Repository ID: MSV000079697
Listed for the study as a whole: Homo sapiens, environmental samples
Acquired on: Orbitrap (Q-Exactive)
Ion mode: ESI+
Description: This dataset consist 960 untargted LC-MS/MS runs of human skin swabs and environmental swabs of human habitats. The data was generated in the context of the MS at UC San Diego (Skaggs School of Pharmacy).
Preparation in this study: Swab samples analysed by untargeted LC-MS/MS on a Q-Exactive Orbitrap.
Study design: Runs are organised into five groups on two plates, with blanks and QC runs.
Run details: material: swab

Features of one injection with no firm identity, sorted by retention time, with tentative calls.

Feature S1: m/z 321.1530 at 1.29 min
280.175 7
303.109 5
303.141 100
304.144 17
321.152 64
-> Formula: undetermined. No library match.

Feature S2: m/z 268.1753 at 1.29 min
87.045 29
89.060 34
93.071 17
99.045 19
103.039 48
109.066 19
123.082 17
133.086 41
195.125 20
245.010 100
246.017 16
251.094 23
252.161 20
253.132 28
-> Ion C11H26NO6+, likely [M+NH4]+ of C11H22O6; structure open.

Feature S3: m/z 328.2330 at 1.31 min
87.045 14 C4H7O2+
89.060 99 C4H9O2+
90.064 6
99.045 5
103.039 40 C4H7O3+
103.077 7
133.086 74
134.091 8
177.112 24
195.125 6
265.132 7
283.175 100 C12H27O7+ (C2H7N lost)
284.178 16
328.238 8
-> Ion C14H34NO7+, likely [M+NH4]+ of C14H30O7; structure open. Likely class: Organooxygen compounds. (p = 0.88).
Possible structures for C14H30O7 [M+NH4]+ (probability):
- 38% CCOCCOCCOCCOCCOCCOCCO
- 4% CCC(O)COCCOCCOCCOCCOCCO
- 58% none of these
